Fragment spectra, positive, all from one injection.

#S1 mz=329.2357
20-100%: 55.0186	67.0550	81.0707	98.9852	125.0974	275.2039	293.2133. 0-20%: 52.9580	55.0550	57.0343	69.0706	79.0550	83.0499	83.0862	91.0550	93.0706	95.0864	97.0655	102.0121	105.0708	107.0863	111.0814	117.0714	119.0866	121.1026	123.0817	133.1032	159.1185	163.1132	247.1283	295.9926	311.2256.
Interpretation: Precursor loses 2 H2O to 293.2133, 3 H2O to 275.2039. Ion formula probably C18H33O5+. This scan alone may not settle the call. Estimated probability 0.85. tR 4.9 min.

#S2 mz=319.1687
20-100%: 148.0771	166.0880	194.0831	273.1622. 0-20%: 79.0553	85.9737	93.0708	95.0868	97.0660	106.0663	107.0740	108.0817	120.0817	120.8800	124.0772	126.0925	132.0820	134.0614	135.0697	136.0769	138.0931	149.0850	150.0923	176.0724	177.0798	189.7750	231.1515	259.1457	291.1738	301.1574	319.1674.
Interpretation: Precursor loses H2O to 301.1574, CH2O2 to 273.1622. Ion C17H23N2O4+, likely [M+H]+ of C17H22N2O4; structure open. This scan alone may not settle the call. Estimated probability 0.76. tR 4.9 min.

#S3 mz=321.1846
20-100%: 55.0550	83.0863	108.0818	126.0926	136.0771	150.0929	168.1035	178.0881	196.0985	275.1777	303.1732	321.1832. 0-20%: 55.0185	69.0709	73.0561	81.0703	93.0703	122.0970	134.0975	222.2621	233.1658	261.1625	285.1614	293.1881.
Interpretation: Precursor loses H2O to 303.1732, CH2O2 to 275.1777. Ion C17H25N2O4+, likely [M+H]+ of C17H24N2O4; structure open. This scan alone may not settle the call. Estimated probability 0.80. tR 5.0 min.

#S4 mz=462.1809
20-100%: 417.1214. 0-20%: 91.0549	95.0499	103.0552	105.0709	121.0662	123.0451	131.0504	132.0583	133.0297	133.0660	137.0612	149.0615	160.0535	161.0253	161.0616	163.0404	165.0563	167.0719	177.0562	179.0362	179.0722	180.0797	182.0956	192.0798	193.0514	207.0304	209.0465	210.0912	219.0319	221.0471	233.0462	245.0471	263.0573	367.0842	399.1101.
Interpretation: Precursor loses C2H7N to 417.1214. Fragment formulas: 417.1214 C21H21O9+, 207.0304 C10H7O5+, 161.0616 C10H9O2+. Ion C23H28NO9+, likely [M+NH4]+ of C23H24O9; structure open. Estimated probability 0.84. tR 5.0 min.
Chance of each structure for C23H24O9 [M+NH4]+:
  CCOc1c(OC)cc(C2Oc3c(OC)cc4ccc(=O)oc4c3OC2CO)cc1OC (in silico): 0.18
  something else: 0.82

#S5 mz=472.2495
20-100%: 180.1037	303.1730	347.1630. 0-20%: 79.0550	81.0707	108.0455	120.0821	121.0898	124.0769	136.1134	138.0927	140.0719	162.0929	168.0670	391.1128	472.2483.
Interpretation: Ion formula probably C25H34N3O6+. This scan alone may not settle the call. Estimated probability 0.73. tR 5.0 min.

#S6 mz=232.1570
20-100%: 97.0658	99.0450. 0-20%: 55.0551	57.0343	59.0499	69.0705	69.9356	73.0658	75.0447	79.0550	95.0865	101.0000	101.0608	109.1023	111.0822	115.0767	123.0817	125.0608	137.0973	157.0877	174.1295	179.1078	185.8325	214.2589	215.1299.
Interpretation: Ion C11H22NO4+, likely [M+NH4]+ of C11H18O4; structure open. This scan alone may not settle the call. Estimated probability 0.84. tR 5.1 min.

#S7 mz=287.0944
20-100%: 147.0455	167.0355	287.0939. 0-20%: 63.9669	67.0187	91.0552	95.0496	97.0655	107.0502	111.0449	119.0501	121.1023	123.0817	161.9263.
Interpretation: Tentative formulas, best first: C16H15O5+, score 0.24; C13H19O5S+, score 0.13. tR 5.1 min.

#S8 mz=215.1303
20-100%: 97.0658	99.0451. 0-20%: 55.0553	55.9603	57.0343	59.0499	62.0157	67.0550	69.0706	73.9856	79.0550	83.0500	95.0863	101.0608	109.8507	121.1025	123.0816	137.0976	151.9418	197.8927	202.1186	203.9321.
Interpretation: Precursor loses C6H10O4 to 69.0706. Ion formula probably C11H19O4+. This scan alone may not settle the call. Estimated probability 0.89. tR 5.1 min.

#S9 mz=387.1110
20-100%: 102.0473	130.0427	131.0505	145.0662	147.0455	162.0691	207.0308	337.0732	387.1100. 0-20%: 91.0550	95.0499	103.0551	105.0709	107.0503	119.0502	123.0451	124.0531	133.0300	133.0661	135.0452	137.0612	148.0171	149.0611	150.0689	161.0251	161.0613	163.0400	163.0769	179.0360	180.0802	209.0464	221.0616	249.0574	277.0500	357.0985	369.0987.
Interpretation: Precursor loses H2O to 369.0987. The ion is C20H19O8+. Class: Coumarinolignans. This scan alone may not settle the call. Estimated probability 0.91. tR 5.1 min.

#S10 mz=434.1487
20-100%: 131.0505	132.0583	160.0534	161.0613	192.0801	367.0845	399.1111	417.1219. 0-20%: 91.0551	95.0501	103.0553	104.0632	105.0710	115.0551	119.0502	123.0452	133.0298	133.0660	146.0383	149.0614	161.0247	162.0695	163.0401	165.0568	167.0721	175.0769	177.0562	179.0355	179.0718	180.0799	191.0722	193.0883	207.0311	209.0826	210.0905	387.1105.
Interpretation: Precursor loses NH3 to 417.1219, H2O + NH3 to 399.1111. Ion formula probably C21H24NO9+. This scan alone may not settle the call. Estimated probability 0.90. tR 5.1 min.

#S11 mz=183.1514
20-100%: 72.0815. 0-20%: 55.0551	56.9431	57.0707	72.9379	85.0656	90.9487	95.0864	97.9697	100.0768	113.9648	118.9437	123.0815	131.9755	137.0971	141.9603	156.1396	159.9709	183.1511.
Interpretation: Ion C10H19N2O+, likely [M+H]+ of C10H18N2O; structure open. This scan alone may not settle the call. Estimated probability 0.79. tR 5.1 min.

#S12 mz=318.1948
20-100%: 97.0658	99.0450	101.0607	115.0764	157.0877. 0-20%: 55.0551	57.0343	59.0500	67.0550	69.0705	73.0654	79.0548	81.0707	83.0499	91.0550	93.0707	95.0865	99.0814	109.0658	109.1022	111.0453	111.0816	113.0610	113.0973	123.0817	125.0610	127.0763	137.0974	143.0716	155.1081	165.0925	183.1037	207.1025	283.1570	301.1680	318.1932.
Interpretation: Precursor loses NH3 to 301.1680. Ion C15H28NO6+, likely [M+NH4]+ of C15H24O6; structure open. This scan alone may not settle the call. Estimated probability 0.81. tR 5.2 min.

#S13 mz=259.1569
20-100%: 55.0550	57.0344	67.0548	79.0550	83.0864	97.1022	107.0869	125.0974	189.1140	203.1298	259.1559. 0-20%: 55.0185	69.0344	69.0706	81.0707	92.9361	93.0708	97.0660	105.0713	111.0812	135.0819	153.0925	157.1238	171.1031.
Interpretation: Precursor loses C6H10O5 to 97.1022. Ion C13H23O5+, likely [M+H]+ of C13H22O5; structure open. This scan alone may not settle the call. Estimated probability 0.79. tR 5.2 min.
Chance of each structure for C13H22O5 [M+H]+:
  COC(=O)CCCCCCCC(=O)OCC1CO1 (in silico): 0.04
  9-[(3-methyloxiran-2-yl)methoxy]-9-oxononanoic acid, CC1OC1COC(=O)CCCCCCCC(=O)O: 0.03
  10-(oxiran-2-ylmethoxy)-10-oxodecanoic acid, O=C(O)CCCCCCCCC(=O)OCC1CO1: 0.03
  something else: 0.90

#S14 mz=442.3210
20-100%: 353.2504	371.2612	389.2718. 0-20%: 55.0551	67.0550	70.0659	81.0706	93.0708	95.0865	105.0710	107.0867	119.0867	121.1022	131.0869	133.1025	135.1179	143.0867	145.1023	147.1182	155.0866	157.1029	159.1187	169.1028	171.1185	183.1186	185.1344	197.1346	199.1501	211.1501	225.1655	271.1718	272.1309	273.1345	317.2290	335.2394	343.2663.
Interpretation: Small ions: 135.1179 C10H15+, 121.1022 C9H13+, 107.0867 C8H11+, 95.0865 C7H11+, 93.0708 C7H9+, 81.0706 C6H9+, 55.0551 C4H7+. Tentative formulas, best first: C24H44NO6+, score 0.16. tR 5.2 min.

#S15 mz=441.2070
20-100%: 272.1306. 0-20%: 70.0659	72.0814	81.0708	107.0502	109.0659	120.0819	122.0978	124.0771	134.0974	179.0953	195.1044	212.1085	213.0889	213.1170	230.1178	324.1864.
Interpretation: Small ions: 70.0659 C4H8N+. Often a marker: 70.0659 (proline immonium); isomers are possible. Tentative formulas, best first: C24H30ClN4O2+, score 0.10. tR 5.2 min.

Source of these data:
Source: Mus musculus
MS platform: Q Exactive
Project: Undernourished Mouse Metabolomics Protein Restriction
